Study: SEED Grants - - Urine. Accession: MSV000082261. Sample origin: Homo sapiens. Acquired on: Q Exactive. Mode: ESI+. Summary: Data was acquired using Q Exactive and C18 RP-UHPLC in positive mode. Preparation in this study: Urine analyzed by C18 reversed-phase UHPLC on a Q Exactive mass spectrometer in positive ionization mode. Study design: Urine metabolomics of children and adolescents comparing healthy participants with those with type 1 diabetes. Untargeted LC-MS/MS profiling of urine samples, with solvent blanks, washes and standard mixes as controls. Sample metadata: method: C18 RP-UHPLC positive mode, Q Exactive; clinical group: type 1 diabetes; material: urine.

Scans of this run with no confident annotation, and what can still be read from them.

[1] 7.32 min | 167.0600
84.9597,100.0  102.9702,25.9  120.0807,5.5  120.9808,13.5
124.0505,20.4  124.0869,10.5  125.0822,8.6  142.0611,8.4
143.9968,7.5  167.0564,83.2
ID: No annotation.

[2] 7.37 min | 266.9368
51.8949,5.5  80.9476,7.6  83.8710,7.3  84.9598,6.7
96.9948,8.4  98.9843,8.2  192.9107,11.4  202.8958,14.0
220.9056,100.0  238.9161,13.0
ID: Reads as inorganic or metal-containing ion. Estimated probability 0.80.

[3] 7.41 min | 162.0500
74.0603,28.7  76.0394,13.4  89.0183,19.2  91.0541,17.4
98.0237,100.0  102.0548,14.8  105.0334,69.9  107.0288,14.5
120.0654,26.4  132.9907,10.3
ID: Small ions: 91.0541 C7H7+, 76.0394 C2H6NO2+. Often a marker: 91.0541 (benzyl or tropylium); isomers are possible.

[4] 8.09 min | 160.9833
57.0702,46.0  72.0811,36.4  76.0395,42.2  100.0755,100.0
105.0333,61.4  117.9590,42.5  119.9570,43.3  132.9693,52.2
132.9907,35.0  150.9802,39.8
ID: No confident match or formula.

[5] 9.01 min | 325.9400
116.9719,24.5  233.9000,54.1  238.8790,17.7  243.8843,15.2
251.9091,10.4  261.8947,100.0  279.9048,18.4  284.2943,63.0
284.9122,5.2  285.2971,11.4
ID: Reads as inorganic or metal-containing ion. Estimated probability 0.80.

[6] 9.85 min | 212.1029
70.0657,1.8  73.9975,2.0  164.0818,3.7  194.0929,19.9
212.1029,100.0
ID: Likely formula C9H13N3O3 ([M+H]+, ion C9H14N3O3+). Estimated probability 0.89.
Assigned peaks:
- m/z 212.1029 precursor
- m/z 194.0929 C9H12N3O2+ (H2O lost)
- m/z 164.0818 C8H10N3O+ (CH4O2 lost)
- m/z 70.0657 C4H8N+

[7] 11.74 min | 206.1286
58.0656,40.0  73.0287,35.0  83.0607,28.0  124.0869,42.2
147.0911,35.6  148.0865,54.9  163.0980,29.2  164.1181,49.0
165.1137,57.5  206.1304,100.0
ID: Neutral losses: C2H2O to 164.1181. Small ions: 164.1181 C9H14N3+, 163.0980 C8H11N4+, 148.0865 C8H10N3+, 147.0911 C9H11N2+, 124.0869 C6H10N3+, 83.0607 C4H7N2+, 58.0656 C3H8N+.

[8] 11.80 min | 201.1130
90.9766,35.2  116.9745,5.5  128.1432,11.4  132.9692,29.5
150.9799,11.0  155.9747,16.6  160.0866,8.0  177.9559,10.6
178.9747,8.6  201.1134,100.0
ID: Ion formula probably C11H13N4+. This spectrum alone may not be enough to confirm it.

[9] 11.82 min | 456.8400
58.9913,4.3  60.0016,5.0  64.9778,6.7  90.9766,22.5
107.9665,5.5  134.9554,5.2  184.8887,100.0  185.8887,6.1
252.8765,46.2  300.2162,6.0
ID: Reads as inorganic or metal-containing ion. Estimated probability 0.80.

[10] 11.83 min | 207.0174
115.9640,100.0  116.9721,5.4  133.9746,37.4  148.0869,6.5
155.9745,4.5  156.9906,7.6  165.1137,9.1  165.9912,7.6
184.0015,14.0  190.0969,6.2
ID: Unknown.

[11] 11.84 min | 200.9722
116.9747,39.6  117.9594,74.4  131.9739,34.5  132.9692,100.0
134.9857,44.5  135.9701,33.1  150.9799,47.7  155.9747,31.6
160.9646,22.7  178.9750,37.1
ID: Reads as inorganic or metal-containing ion. Estimated probability 0.80.

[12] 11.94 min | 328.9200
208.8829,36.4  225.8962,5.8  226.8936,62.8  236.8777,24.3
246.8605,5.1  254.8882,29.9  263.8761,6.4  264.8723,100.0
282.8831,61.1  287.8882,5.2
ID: Reads as inorganic or metal-containing ion. Estimated probability 0.80.

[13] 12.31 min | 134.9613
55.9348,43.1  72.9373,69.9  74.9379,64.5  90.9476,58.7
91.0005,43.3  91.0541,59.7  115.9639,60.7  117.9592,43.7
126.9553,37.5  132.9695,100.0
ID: Reads as inorganic or metal-containing ion. Estimated probability 0.80.

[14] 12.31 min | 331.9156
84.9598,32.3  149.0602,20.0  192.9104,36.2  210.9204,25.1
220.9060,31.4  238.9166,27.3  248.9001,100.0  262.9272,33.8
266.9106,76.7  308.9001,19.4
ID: Reads as inorganic or metal-containing ion. Estimated probability 0.80.
